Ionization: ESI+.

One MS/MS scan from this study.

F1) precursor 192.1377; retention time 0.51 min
strong (>30%): 119.0485 [C8H7O+ loss of C4H11N] 192.1372 [C12H18NO+ (precursor)]
medium (5-30%): 157.0902
weak (<5%): 85.0652 [C5H9O+] 97.0629 125.0216 149.0441 155.0727 175.0951 185.0245
ID: Tentative composition C12H18NO+.
